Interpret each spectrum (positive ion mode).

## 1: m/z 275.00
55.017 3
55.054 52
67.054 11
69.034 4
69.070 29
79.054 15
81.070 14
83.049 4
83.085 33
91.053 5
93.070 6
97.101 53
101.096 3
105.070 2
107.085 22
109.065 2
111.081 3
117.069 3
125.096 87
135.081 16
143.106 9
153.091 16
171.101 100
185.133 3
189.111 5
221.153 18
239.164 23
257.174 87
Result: Fragments with one fitting formula: 69.070 C5H9+, 67.054 C5H7+, 55.054 C4H7+. Eluted at 10.7 min.

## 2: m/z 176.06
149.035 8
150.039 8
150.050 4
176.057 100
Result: Likely inorganic or metal-containing ion. This scan alone may not settle the call. Eluted at 10.8 min.

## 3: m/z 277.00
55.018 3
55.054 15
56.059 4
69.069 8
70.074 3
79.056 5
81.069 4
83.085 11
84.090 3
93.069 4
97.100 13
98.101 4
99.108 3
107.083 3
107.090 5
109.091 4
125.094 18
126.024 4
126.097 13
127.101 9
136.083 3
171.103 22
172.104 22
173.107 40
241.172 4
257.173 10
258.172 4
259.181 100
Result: Likely inorganic or metal-containing ion. This scan alone may not settle the call. Eluted at 10.7 min.

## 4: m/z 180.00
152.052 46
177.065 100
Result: Likely inorganic or metal-containing ion. This scan alone may not settle the call. Eluted at 10.7 min.

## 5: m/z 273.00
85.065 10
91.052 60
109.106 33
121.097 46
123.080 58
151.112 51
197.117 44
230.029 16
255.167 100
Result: Unassigned. Eluted at 10.7 min.

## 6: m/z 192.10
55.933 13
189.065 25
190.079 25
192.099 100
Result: Likely inorganic or metal-containing ion. This scan alone may not settle the call. Eluted at 10.7 min.

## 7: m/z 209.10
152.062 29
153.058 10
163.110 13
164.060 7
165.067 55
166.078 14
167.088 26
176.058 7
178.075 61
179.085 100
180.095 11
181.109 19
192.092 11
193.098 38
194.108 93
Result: Likely inorganic or metal-containing ion. This scan alone may not settle the call. Eluted at 10.7 min.

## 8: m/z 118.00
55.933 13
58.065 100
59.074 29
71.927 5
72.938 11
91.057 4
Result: Likely inorganic or metal-containing ion. This scan alone may not settle the call. Eluted at 10.7 min.

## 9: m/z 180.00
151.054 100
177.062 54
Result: Likely inorganic or metal-containing ion. This scan alone may not settle the call. Eluted at 10.7 min.

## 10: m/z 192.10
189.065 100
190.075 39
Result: Likely inorganic or metal-containing ion. This scan alone may not settle the call. Eluted at 10.8 min.

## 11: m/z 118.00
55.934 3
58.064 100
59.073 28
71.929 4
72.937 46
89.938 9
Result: Likely inorganic or metal-containing ion. This scan alone may not settle the call. Eluted at 10.7 min.

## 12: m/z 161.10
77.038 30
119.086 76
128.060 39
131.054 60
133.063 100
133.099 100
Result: Likely inorganic or metal-containing ion. This scan alone may not settle the call. Eluted at 10.7 min.

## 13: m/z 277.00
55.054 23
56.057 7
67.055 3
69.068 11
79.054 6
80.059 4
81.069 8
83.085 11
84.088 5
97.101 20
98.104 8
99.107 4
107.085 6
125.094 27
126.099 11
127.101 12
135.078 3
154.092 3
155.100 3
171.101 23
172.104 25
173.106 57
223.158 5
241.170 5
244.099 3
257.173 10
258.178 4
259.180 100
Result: Likely inorganic or metal-containing ion. This scan alone may not settle the call. Eluted at 10.7 min.

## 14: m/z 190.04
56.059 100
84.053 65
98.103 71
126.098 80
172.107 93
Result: Likely inorganic or metal-containing ion. This scan alone may not settle the call. Eluted at 10.8 min.

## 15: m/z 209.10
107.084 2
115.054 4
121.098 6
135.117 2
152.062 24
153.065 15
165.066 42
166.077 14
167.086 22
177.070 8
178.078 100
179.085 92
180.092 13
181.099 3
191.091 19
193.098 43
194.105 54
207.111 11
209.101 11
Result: Likely inorganic or metal-containing ion. This scan alone may not settle the call. Eluted at 10.7 min.

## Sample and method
Species: Mus musculus
MS platform: ABI Sciex 5600 TripleTOF
Study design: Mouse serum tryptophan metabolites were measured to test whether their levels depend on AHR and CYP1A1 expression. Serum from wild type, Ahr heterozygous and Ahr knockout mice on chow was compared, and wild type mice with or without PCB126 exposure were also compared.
Run details: genotype: Ahr heterozygous (Ahr+/-); treatment: none (chow diet); material: serum; chromatography: Reversed phase; ACQUITY UPLC BEH C18 (100 x 2.1mm,1.7um)
Dataset: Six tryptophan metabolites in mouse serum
